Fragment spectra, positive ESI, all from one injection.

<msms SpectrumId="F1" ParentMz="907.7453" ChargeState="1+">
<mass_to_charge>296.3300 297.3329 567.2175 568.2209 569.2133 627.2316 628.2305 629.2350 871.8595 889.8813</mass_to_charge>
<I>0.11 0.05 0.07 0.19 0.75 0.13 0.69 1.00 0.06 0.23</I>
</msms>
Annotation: Composition C57H99N2O6+; not identified further. This ion alone may not settle the call. Some main peaks are unassigned, so the spectrum may be mixed. RT 26.3 min.

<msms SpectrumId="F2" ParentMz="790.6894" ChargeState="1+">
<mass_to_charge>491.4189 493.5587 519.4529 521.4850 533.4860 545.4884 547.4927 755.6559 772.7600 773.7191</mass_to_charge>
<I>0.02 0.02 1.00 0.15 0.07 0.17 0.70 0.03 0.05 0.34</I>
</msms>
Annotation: Composition C49H92NO6+; not identified further. This scan alone may not settle the call. RT 26.4 min.

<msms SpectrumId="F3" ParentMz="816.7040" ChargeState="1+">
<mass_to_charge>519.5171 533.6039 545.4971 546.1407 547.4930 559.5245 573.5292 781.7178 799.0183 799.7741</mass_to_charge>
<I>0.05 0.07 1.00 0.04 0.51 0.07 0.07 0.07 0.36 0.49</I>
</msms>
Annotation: Ion formula probably C51H94NO6+. This scan alone may not settle the call. RT 26.4 min.

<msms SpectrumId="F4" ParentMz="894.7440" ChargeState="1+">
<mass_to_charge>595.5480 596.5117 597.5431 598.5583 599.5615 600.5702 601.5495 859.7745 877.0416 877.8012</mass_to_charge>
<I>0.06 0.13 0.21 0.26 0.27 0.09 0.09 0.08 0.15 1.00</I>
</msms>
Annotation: Ion formula probably C57H98NO6+. The selected precursor is its M+2 isotope peak. RT 26.4 min.

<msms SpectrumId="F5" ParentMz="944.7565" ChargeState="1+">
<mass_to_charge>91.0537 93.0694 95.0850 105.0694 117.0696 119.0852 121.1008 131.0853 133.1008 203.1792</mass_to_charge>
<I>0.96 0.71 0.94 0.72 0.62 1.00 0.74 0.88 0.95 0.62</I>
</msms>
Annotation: Ion formula probably C61H100NO6+. The selected precursor is its M+2 isotope peak. RT 26.4 min.

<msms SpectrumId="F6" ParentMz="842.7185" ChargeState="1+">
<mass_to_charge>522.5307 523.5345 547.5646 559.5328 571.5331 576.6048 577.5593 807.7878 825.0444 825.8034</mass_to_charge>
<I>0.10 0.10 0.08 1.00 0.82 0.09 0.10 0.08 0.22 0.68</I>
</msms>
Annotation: Ion formula probably C53H96NO6+. This scan alone may not settle the call. RT 26.4 min.
Peak formulas, by exact mass: 559.5328 C37H69NO2+•; 571.5331 C38H69NO2+•; 576.6048 C39H78NO+

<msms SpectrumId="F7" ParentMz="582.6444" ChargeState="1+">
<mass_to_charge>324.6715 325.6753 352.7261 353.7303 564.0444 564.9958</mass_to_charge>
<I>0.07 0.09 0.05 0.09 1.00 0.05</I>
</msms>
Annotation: Likely inorganic or metal-containing ion. This scan alone may not settle the call. RT 26.4 min.

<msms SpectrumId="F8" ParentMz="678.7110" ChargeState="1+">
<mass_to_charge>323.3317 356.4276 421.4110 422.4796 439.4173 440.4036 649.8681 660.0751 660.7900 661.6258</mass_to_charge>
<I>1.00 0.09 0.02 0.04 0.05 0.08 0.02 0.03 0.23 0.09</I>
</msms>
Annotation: Ion formula probably C45H92NO2+. This scan alone may not settle the call. RT 26.4 min.

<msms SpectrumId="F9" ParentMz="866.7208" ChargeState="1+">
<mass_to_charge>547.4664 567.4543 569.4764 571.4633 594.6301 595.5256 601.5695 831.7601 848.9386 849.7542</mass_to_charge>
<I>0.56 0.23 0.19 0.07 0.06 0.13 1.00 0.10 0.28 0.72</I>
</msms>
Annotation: Ion C55H96NO6+, likely [M+NH4]+ of C55H92O6; structure open. Some main peaks are unassigned, so the spectrum may be mixed. RT 26.5 min.

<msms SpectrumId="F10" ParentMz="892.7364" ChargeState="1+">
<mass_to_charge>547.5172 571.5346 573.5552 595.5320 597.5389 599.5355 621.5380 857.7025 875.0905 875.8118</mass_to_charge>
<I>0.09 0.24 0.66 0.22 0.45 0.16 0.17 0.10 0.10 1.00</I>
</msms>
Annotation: Ion formula probably C57H98NO6+. RT 26.5 min.

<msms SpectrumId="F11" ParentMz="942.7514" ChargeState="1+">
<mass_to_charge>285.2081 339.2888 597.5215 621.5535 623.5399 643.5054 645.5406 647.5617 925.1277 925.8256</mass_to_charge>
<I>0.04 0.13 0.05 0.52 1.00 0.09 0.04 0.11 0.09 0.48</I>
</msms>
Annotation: Ion formula probably C61H100NO6+. RT 26.5 min.
Peak formulas, by exact mass: 339.2888 C21H39O3+; 597.5215 C40H69O3+; 623.5399 C42H71O3+; 643.5054 C44H67O3+

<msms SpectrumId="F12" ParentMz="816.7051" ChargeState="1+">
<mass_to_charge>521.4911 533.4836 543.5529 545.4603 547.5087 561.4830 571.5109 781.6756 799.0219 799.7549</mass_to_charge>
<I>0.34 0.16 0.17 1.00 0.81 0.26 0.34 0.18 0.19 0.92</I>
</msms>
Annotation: Ion formula probably C51H94NO6+. RT 26.5 min.

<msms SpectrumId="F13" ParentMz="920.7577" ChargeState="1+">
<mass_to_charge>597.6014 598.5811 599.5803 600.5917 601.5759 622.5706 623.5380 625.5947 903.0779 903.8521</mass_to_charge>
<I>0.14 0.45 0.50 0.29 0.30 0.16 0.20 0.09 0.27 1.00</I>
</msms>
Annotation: Ion formula probably C59H100NO6+. The selected precursor is its M+2 isotope peak. RT 26.5 min.

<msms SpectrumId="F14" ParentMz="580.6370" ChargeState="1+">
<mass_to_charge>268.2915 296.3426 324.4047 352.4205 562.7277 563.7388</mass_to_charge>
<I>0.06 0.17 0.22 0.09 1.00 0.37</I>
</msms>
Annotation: Likely inorganic or metal-containing ion. This scan alone may not settle the call. RT 26.5 min.

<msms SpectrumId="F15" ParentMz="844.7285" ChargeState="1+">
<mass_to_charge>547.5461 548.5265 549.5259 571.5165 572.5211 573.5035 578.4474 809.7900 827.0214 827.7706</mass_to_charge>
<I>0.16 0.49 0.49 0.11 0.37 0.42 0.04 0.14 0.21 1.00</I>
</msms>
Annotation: Composition C53H96NO6+; not identified further. The selected precursor is its M+2 isotope peak. RT 26.6 min.

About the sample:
Source given for the study: soil microbial community
Instrument: LTQ Orbitrap Velos Pro
Preparation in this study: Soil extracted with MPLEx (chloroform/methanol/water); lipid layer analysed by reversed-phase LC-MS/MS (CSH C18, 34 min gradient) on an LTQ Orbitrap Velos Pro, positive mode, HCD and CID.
This injection: treatment: rewetting with water to 19% gravimetric water; time: 10 min after wet-up; material: arid grassland soil; method: LC-MS/MS positive mode, reversed-phase lipidomics
Data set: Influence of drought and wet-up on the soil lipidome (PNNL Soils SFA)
